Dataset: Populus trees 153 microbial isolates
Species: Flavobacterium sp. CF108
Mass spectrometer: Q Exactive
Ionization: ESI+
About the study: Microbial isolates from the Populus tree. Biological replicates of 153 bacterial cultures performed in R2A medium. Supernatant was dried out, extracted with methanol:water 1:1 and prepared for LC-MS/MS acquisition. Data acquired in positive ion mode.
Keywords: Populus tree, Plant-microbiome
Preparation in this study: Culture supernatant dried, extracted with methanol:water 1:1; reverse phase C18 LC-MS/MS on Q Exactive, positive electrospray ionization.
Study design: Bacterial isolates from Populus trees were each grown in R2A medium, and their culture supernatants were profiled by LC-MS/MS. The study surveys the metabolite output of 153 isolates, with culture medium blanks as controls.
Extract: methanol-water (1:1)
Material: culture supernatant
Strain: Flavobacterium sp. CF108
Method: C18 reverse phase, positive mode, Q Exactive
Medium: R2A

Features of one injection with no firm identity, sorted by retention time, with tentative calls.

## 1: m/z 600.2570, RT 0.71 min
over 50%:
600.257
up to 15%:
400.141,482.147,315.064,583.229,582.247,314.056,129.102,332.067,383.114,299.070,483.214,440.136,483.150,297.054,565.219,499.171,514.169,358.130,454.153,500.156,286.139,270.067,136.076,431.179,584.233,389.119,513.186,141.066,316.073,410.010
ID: Ranked ion formulas (unconfirmed): C31H34N7O6+ 0.16; C30H38N3O10+ 0.15. Neutral losses: NH3 to 583.229, H2O to 582.247, H2O + NH3 to 565.219. Low-mass fragments fit 141.066 C6H9N2O2+, 136.076 C8H10NO+, 129.102 C6H13N2O+.

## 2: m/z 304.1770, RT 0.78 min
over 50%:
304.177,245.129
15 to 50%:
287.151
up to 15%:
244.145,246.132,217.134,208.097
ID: Tentatively N=C(N)NCCCC1NC(=O)C(Cc2ccccc2)NC1=O or a related isomer (C15H21N5O2, [M+H]+). Likely class: Carboxylic acids and derivatives.
Possible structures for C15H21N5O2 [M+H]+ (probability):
N=C(N)NCCCC1NC(=O)C(Cc2ccccc2)NC1=O 0.64
something else 0.36
Peak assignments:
304.177 C15H22N5O2+ (precursor)
287.151 C15H19N4O2+
245.129 C14H17N2O2+
244.145 C14H18N3O+
217.134 C13H17N2O+

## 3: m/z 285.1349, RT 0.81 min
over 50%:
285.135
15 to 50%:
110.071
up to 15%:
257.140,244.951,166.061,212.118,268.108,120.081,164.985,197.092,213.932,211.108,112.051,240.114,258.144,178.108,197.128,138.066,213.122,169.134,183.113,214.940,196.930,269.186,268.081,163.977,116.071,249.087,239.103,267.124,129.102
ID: Tentatively CYCLO(-HIS-PHE), O=C1NC(Cc2cnc[nH]2)C(=O)NC1Cc1ccccc1 or a related isomer (C15H16N4O2, [M+H]+). Likely class: Carboxylic acids and derivatives.
Possible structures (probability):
CYCLO(-HIS-PHE), O=C1NC(Cc2cnc[nH]2)C(=O)NC1Cc1ccccc1 as [M+H]+ 0.63
Phe-his, NC(Cc1ccccc1)C(=O)NC(Cc1cnc[nH]1)C(=O)O as [M+H-H2O]+ 0.07
something else 0.30
Peak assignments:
285.135 C15H17N4O2+ (precursor)
268.108 C15H14N3O2+
267.124 C15H15N4O+
257.140 C14H17N4O+
240.114 C14H14N3O+
212.118 C13H14N3+
166.061 C7H8N3O2+
138.066 C6H8N3O+
120.081 C8H10N+
116.071 C5H10NO2+
112.051 C4H6N3O+
110.071 C5H8N3+

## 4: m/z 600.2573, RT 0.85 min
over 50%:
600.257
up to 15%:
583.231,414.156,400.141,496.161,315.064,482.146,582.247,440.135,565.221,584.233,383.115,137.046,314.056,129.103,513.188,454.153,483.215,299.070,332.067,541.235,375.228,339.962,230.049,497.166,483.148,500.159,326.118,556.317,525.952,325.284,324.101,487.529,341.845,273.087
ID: Ranked ion formulas (unconfirmed): C31H34N7O6+ 0.41. Neutral losses: NH3 to 583.231, H2O to 582.247, H2O + NH3 to 565.221. Low-mass fragments fit 137.046 C5H5N4O+, 129.103 C6H13N2O+.

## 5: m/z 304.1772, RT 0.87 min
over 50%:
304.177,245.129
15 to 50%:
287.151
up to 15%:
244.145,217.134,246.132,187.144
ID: [M+H]+ of C15H21N5O2; probably N=C(N)NCCCC1NC(=O)C(Cc2ccccc2)NC1=O or a near isomer. Likely class: Carboxylic acids and derivatives.
Possible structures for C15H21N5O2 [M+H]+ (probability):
N=C(N)NCCCC1NC(=O)C(Cc2ccccc2)NC1=O 0.74
something else 0.26
Peak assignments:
304.177 C15H22N5O2+ (precursor)
287.151 C15H19N4O2+
245.129 C14H17N2O2+
244.145 C14H18N3O+
217.134 C13H17N2O+
187.144 C9H19N2O2+

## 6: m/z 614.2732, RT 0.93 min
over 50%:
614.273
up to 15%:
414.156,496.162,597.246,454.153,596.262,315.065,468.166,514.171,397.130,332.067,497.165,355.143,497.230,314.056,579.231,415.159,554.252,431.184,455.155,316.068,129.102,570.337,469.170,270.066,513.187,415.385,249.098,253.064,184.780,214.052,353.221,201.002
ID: Neutral losses: NH3 to 597.246, H2O to 596.262. Low-mass fragments fit 129.102 C6H13N2O+.

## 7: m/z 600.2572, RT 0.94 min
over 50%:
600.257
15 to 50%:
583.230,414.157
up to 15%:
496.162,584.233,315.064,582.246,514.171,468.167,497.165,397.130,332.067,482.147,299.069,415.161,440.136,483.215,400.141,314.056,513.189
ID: Neutral losses: NH3 to 583.230, H2O to 582.246.

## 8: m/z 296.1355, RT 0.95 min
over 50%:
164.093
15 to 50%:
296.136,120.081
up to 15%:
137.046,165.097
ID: Tentatively n6-ethyladenosine, CCNc1ncnc2c1ncn2C1OC(CO)C(O)C1O or a related isomer (C12H17N5O4, [M+H]+). Likely class: Purine nucleosides.
Possible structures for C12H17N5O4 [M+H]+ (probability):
N6,N6-Dimethyladenosine, CN(C)c1ncnc2c1ncn2C1OC(CO)C(O)C1O 0.16
n6-ethyladenosine, CCNc1ncnc2c1ncn2C1OC(CO)C(O)C1O 0.03
something else 0.81
Peak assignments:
296.136 C12H18N5O4+ (precursor)
164.093 C7H10N5+
137.046 C5H5N4O+
120.081 C8H10N+

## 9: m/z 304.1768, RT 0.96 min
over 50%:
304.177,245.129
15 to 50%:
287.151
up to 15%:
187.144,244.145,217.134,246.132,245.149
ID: Tentatively N=C(N)NCCCC1NC(=O)C(Cc2ccccc2)NC1=O or a related isomer (C15H21N5O2, [M+H]+). Likely class: Carboxylic acids and derivatives.
Possible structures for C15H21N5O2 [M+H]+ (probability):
N=C(N)NCCCC1NC(=O)C(Cc2ccccc2)NC1=O 0.63
something else 0.37
Peak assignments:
304.177 C15H22N5O2+ (precursor)
287.151 C15H19N4O2+
245.129 C14H17N2O2+
244.145 C14H18N3O+
217.134 C13H17N2O+
187.144 C9H19N2O2+

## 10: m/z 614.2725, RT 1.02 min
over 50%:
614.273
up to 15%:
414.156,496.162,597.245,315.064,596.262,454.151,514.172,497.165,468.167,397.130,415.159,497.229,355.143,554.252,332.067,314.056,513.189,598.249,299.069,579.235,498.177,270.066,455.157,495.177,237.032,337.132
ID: Ranked ion formulas (unconfirmed): C31H40N3O10+ 0.13. Neutral losses: NH3 to 597.245, H2O to 596.262.

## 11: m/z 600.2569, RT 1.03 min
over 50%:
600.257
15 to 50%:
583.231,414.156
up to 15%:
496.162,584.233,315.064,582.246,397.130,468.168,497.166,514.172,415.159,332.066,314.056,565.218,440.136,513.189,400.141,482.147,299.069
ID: Neutral losses: NH3 to 583.231, H2O to 582.246.

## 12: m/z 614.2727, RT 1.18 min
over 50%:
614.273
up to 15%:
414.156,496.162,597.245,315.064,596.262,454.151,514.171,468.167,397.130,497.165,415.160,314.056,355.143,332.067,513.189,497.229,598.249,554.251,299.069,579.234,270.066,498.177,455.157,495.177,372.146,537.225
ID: Ranked ion formulas (unconfirmed): C31H40N3O10+ 0.14. Neutral losses: NH3 to 597.245, H2O to 596.262.

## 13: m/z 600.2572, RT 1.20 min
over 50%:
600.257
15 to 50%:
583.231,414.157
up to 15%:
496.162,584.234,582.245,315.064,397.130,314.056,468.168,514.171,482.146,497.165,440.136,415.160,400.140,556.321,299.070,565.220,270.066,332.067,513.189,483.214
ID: Neutral losses: NH3 to 583.231.

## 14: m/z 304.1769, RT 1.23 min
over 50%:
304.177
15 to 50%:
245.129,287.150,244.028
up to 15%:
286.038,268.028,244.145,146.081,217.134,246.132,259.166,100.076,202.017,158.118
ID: [M+H]+ of C15H21N5O2; probably N=C(N)NCCCC1NC(=O)C(Cc2ccccc2)NC1=O or a near isomer. Likely class: Carboxylic acids and derivatives. A better scan would help confirm this.
Possible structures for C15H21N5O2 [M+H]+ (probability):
N=C(N)NCCCC1NC(=O)C(Cc2ccccc2)NC1=O 0.71
something else 0.29
Peak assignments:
304.177 C15H22N5O2+ (precursor)
287.150 C15H19N4O2+
245.129 C14H17N2O2+
244.145 C14H18N3O+
217.134 C13H17N2O+
158.118 C8H16NO2+
100.076 C5H10NO+

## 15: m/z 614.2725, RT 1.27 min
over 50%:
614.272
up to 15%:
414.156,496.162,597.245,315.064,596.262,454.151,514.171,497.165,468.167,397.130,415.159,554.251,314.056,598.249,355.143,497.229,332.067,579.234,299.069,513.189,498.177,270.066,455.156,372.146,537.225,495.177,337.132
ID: Ranked ion formulas (unconfirmed): C31H40N3O10+ 0.18. Neutral losses: NH3 to 597.245, H2O to 596.262.

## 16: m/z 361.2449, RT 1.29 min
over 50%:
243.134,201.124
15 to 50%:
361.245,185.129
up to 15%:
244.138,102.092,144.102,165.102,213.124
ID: Tentatively CC(=O)N(O)CCCCCNC(=O)CCC(=O)N(O)CCCCCN (C16H32N4O5, [M+H]+). Likely class: Fatty Acyls.
Possible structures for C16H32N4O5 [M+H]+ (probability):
CC(=O)N(O)CCCCCNC(=O)CCC(=O)N(O)CCCCCN 0.63
something else 0.37
Peak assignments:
361.245 C16H33N4O5+ (precursor)
243.134 C11H19N2O4+
213.124 C10H17N2O3+
201.124 C9H17N2O3+
185.129 C9H17N2O2+
165.102 C9H13N2O+
144.102 C7H14NO2+
102.092 C5H12NO+
